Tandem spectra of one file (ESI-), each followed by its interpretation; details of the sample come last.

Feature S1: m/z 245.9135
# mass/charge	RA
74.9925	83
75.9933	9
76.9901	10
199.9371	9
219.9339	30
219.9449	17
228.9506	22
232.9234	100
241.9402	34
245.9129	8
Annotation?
Likely inorganic or metal-containing ion. RT = 22.2 min Collision energy 35.

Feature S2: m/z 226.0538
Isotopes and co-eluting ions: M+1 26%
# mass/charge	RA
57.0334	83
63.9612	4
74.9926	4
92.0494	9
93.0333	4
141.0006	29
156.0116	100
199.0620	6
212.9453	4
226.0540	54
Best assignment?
Tentative composition C10H12NO3S-. This spectrum alone may not be enough to confirm it. RT = 22.3 min Collision energy 35.

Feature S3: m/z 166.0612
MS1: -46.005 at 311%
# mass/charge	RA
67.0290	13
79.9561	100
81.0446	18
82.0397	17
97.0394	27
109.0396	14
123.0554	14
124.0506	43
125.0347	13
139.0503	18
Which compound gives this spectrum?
Neutral losses: HCN to 139.0503, C2H2O to 124.0506, HNCO to 123.0554. Formula: undetermined. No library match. RT = 22.3 min Collision energy 35.

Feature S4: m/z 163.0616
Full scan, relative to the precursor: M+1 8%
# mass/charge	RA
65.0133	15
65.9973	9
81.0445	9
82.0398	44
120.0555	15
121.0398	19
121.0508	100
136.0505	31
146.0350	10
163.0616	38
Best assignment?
Tentative composition C7H7N4O-. This spectrum alone may not be enough to confirm it. RT = 22.4 min Collision energy 35.

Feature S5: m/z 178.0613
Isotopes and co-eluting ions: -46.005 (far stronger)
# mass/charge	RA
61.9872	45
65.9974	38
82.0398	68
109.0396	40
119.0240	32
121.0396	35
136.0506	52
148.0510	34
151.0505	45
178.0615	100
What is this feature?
Tentative composition C8H8N3O2-. This scan alone may not settle the call. RT = 22.3 min Collision energy 35.

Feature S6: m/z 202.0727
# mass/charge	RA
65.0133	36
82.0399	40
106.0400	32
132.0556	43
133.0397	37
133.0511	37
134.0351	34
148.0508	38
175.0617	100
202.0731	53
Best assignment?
Neutral losses: HCN to 175.0617. Fragments with one fitting formula: 133.0511 C5H9O4-. Formula: undetermined. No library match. RT = 22.4 min Collision energy 35.

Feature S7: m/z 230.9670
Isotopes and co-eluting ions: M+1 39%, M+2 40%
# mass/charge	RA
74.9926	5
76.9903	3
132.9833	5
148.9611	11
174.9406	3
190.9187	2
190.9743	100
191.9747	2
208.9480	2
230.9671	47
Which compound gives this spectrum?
Likely inorganic or metal-containing ion. RT = 22.3 min Collision energy 35.

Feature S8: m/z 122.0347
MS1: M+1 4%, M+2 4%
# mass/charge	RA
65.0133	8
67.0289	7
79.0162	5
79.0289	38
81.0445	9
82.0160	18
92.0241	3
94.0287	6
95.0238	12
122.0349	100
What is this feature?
Neutral losses: HCN to 95.0238, HNCO to 79.0289. Formula: undetermined. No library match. RT = 22.2 min Collision energy 35.

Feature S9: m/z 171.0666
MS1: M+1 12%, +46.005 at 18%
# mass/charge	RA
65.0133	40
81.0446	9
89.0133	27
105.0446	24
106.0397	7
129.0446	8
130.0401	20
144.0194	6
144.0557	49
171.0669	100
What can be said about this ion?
Tentative composition C9H7N4-. This spectrum alone may not be enough to confirm it. RT = 22.3 min Collision energy 35.

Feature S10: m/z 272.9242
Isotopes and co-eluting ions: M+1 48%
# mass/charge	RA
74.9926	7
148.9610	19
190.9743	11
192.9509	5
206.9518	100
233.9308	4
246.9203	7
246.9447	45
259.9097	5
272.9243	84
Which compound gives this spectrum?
Likely inorganic or metal-containing ion. RT = 22.3 min Collision energy 35.

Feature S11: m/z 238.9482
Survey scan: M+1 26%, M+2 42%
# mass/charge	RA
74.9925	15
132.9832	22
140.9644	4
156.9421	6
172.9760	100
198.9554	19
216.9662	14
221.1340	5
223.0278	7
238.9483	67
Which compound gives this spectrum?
Likely inorganic or metal-containing ion. RT = 22.4 min Collision energy 35.

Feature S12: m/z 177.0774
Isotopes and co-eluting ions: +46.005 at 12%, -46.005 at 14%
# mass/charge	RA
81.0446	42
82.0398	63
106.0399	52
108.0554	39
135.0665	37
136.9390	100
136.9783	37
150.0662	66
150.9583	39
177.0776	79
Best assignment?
Tentative composition C8H9N4O-. Another ion of the same compound would help confirm this. RT = 22.3 min Collision energy 35.

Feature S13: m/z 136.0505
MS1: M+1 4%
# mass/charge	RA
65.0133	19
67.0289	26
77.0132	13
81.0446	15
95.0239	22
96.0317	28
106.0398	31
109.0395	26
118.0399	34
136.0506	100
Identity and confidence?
Neutral losses: H2O to 118.0399, HCN to 109.0395, CH2O to 106.0398. Formula: undetermined. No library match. RT = 22.4 min Collision energy 35.

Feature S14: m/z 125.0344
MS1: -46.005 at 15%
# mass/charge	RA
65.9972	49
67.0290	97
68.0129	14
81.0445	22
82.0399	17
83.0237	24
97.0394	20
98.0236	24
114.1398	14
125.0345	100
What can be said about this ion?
Neutral losses: HCN to 98.0236, CO to 97.0394, C2H2O to 83.0237, CO2 to 81.0445. Formula: undetermined. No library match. RT = 22.3 min Collision energy 35.

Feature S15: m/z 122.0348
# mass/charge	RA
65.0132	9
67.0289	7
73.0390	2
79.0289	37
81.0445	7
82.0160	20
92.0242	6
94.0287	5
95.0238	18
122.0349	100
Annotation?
Neutral losses: HCN to 95.0238, CH2O to 92.0242, HNCO to 79.0289. Formula: undetermined. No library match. RT = 22.4 min Collision energy 35.

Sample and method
Mass spectrometer: Q Exactive
This injection: time: 0 hours; method: HILIC negative mode DDA; treatment: unamended control (no labelled homarine); latitude and longitude as deposited: 48.15 N, 123.01 W; material: marine particulate matter on filter; setting: Puget Sound seawater, 8 m depth, summer
Study: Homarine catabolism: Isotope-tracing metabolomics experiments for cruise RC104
